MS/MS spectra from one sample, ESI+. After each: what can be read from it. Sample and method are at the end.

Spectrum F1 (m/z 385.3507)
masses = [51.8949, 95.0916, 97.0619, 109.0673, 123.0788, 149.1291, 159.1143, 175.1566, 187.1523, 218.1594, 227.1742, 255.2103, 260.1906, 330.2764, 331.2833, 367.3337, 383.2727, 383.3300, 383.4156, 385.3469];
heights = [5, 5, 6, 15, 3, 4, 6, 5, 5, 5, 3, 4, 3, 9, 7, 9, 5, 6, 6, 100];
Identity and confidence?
Ion formula probably C27H45O+. A better scan would help confirm this. tR 13.0 min.

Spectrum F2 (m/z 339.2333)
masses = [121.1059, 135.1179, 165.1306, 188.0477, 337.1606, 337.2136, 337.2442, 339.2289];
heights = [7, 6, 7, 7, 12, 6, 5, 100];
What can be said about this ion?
Ion formula probably C21H32NaO2+. This ion alone may not settle the call. tR 10.3 min.

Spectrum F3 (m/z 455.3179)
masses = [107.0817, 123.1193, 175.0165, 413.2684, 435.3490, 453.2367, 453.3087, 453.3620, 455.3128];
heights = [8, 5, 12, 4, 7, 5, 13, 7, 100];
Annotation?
Ion formula probably C27H44NaO4+. This ion alone may not settle the call. tR 11.9 min.

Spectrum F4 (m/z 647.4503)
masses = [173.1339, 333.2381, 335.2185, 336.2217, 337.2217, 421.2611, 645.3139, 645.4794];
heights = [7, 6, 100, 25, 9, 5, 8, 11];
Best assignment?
Ion formula probably C36H64NaO8+. A better scan would help confirm this. tR 9.7 min.
Fragment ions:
  173.1339 C13H17+
  333.2381 C19H34NaO3+

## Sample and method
Species: Cyanobacteria
Acquired on: maXis
Preparation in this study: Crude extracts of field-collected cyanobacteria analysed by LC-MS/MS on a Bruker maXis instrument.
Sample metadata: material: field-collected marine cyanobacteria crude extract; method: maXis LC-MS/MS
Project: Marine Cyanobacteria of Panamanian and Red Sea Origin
Keywords: cyanobacteria
